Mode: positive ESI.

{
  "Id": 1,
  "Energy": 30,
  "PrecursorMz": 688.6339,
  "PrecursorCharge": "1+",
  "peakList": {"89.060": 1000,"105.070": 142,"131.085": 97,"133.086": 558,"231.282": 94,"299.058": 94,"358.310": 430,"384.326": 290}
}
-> Small ions: 133.086 C6H13O3+, 105.070 C8H9+, 89.060 C4H9O2+. No formula scored well. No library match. The spectrum may be mixed. It comes off at 530 s.

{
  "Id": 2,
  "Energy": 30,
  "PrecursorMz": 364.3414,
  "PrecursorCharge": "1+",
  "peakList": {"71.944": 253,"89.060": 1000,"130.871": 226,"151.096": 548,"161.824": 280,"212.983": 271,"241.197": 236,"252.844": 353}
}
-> Small ions: 151.096 C6H15O4+, 89.060 C4H9O2+. No formula scored well. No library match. It comes off at 531 s.

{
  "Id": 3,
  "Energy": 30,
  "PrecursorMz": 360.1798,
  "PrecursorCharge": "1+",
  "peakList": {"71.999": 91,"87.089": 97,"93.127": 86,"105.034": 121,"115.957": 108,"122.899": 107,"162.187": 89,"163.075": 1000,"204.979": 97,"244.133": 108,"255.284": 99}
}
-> Ion formula probably C20H26NO5+. It comes off at 530 s.
Chance of each structure for C20H22O5 [M+NH4]+: 0.30 Di(propylene glycol) dibenzoate, CC(COCC(C)OC(=O)c1ccccc1)OC(=O)c1ccccc1; 0.70 not listed

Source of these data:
MS platform: Thermo Q Exactive HF-X Orbitrap
Run details: run type: pooled QC; method: reversed phase C30, polarity switching; sample source: Plasma VLDL Fraction; material: Blood (plasma); chromatography: Reversed phase; Thermo Accucore C30 (150 x 2.1 mm, 2.6 µm); sec fraction: QC Pool
Dataset: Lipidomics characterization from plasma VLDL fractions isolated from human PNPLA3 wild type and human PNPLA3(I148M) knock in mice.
